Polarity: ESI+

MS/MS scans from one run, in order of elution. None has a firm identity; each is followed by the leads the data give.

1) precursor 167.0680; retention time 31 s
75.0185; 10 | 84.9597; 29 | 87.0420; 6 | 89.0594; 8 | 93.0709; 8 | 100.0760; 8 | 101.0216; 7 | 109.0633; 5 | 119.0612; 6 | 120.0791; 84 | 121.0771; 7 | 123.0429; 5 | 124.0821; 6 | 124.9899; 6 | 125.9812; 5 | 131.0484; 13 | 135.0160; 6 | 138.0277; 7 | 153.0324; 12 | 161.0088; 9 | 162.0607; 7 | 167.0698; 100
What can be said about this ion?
By mass alone: 100.0760 C5H10NO+, 89.0594 C4H9O2+.

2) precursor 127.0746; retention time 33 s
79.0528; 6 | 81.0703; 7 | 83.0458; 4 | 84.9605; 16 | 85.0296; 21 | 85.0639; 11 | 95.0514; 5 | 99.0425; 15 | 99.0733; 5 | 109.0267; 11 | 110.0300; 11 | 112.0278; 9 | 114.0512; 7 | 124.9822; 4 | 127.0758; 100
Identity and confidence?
Ion formula probably C7H11O2+. A better scan would help confirm this.

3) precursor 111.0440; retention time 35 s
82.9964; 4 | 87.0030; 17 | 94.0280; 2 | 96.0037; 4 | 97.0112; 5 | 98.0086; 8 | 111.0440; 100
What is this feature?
Composition C6H7O2+; not identified further. A better scan would help confirm this.

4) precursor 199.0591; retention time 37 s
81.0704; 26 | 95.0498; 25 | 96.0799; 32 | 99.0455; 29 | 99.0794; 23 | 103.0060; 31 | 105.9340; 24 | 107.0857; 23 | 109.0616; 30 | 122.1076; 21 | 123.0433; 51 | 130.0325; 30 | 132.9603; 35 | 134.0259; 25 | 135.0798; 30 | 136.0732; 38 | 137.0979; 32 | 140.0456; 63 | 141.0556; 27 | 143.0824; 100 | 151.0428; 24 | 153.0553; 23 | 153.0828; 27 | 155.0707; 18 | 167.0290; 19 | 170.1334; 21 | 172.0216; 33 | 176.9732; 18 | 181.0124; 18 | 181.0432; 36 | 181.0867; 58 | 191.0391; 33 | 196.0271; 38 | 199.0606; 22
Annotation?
Composition C9H11O5+; not identified further. A better scan would help confirm this.

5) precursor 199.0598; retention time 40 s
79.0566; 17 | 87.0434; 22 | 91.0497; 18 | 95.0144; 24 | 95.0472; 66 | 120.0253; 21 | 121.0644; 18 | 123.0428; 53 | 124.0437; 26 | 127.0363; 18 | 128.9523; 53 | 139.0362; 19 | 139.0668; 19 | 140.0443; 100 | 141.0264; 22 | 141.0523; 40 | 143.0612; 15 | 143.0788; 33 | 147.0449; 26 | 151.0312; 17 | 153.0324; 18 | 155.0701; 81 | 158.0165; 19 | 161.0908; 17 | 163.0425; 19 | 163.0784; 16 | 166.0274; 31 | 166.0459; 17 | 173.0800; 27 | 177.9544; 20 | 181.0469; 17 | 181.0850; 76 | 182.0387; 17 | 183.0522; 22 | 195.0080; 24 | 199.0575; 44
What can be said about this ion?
Composition C9H11O5+; not identified further.

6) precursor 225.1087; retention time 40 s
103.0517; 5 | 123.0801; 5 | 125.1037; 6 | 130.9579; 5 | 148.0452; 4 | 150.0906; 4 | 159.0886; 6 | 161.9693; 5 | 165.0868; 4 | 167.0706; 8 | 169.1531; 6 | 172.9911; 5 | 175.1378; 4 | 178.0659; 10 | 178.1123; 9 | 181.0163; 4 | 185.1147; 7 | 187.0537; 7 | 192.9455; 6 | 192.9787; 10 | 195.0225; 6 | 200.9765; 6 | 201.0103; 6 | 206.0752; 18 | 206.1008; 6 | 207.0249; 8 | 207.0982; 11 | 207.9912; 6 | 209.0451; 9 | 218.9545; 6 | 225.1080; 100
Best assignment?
Neutral losses: H2O to 207.0982, C2H4O2 to 165.0868. By mass alone: 150.0906 C9H12NO+.

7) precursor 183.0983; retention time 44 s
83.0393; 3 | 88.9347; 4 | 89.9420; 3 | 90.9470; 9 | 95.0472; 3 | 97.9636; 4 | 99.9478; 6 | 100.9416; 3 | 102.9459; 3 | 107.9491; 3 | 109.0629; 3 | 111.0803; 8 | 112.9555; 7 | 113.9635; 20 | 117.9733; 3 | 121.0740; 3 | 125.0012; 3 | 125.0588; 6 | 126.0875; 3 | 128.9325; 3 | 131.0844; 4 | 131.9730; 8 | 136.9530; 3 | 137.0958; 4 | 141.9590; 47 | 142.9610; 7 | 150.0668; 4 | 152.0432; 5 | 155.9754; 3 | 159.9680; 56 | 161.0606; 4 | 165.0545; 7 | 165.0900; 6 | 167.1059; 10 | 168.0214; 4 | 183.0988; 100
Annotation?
Reads as inorganic or metal-containing ion. A better scan would help confirm this. Estimated probability 0.78.

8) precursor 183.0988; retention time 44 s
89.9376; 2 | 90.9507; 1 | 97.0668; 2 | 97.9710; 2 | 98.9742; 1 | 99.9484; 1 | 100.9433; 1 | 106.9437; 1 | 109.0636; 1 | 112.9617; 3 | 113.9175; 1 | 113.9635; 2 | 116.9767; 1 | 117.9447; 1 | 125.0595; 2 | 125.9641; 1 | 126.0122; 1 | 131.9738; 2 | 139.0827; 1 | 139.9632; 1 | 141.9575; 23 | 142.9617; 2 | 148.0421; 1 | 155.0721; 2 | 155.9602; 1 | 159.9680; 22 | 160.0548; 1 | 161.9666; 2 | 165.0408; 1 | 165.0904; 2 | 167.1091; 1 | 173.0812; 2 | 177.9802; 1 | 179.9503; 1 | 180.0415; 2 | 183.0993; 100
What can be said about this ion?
Reads as inorganic or metal-containing ion. A better scan would help confirm this. Estimated probability 0.78.

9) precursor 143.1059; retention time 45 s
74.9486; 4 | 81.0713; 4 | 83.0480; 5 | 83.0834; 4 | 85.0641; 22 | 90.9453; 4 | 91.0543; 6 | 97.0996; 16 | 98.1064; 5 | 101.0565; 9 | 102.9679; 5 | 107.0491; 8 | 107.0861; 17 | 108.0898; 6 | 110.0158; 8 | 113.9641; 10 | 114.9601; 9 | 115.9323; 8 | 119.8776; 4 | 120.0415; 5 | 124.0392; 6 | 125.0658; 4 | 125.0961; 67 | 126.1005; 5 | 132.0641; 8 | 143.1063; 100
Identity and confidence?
C8H15O2+; most likely C8H14O2 as [M+H]+. No structure assigned. A better scan would help confirm this. Estimated probability 0.74.
Fragment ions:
- 83.0480 = C5H7O+
- 85.0641 = C5H9O+
- 91.0543 = C7H7+
- 107.0861 = C8H11+
- 125.0961 = C8H13O+
- 143.1063 = C8H15O2+ precursor

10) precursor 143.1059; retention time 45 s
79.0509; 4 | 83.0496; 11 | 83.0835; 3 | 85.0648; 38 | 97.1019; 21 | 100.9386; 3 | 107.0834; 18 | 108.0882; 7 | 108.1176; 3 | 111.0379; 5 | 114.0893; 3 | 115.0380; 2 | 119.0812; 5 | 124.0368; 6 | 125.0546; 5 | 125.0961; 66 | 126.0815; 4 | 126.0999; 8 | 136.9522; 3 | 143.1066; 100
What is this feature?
C8H15O2+; most likely C8H14O2 as [M+H]+. No structure assigned. A better scan would help confirm this. Estimated probability 0.84.
Fragment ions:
- 83.0496 = C5H7O+
- 85.0648 = C5H9O+
- 125.0961 = C8H13O+
- 143.1066 = C8H15O2+ precursor
Possible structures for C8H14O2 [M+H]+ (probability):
- gamma-Octanolactone, CCCCC1CCC(=O)O1: 8%
- 3,6-Octanedione, CCC(=O)CCC(=O)CC: 3%
- 6-methylheptane-2,5-dione, CC(=O)CCC(=O)C(C)C: 3%
- 3-methylheptane-2,6-dione, CC(=O)CCC(C)C(C)=O: 3%
- 2,5-Octanedione, CCCC(=O)CCC(C)=O: 3%
- something else: 80%

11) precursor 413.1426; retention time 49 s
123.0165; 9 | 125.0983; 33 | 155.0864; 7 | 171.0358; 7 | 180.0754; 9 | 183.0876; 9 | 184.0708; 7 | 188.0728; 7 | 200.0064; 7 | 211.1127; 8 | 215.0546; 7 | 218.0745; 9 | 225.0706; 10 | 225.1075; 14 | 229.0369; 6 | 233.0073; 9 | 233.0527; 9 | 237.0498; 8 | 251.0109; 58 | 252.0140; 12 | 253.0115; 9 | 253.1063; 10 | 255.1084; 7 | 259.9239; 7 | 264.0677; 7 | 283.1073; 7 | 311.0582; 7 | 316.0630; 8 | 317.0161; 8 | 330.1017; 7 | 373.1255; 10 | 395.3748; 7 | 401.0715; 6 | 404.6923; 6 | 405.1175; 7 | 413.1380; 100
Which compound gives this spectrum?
Ion formula probably C17H26NaO10+. This ion alone may not settle the call.

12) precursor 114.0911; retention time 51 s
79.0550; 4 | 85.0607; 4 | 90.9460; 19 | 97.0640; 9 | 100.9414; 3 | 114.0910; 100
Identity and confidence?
Composition C6H12NO+; not identified further.

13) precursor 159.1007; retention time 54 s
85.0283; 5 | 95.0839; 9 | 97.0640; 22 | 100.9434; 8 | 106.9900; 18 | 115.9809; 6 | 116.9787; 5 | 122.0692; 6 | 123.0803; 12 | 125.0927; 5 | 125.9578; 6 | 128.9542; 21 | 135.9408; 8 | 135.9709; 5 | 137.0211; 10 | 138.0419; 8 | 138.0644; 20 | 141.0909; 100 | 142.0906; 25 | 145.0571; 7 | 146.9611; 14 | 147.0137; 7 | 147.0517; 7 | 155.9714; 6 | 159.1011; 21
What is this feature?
C8H15O3+; most likely C8H14O3 as [M+H]+. No structure assigned. A better scan would help confirm this. Estimated probability 0.77.
Fragment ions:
- 85.0283 = C4H5O2+
- 97.0640 = C6H9O+
- 123.0803 = C8H11O+
- 141.0909 = C8H13O2+
- 159.1011 = C8H15O3+ precursor

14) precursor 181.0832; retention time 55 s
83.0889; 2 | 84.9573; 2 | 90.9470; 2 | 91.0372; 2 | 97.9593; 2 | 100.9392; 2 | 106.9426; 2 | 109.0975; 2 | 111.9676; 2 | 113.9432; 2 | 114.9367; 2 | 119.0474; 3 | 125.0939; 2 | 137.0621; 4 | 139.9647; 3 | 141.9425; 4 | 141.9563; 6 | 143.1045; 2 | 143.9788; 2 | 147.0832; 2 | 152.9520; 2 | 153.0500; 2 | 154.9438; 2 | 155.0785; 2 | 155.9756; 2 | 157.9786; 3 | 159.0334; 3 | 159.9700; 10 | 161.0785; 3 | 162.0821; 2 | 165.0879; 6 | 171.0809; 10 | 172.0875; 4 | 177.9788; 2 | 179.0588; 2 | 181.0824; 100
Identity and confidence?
Ion formula probably C8H14NaO3+. A better scan would help confirm this.

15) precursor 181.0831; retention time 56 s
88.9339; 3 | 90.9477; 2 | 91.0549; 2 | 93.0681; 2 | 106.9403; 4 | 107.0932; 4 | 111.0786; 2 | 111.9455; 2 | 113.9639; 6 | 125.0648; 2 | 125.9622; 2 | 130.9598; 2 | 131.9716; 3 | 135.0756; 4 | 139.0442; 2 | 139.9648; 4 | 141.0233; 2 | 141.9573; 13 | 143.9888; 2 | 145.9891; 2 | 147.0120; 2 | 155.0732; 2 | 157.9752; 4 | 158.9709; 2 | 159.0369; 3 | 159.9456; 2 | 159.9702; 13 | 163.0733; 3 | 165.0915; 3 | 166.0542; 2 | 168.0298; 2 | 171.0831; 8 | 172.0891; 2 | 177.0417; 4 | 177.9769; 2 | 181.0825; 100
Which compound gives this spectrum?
Ion formula probably C8H14NaO3+. A better scan would help confirm this.

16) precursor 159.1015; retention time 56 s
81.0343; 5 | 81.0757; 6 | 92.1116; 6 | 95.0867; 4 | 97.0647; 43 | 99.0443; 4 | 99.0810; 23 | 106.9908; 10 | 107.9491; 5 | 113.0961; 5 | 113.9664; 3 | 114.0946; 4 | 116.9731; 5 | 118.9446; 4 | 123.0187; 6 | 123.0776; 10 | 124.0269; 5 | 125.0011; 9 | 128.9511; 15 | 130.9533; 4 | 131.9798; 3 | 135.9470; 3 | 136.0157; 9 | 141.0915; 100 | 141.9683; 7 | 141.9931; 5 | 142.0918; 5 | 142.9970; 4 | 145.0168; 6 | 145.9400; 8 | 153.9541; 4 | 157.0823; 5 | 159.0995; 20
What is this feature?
Composition C8H15O3+; not identified further. A better scan would help confirm this.
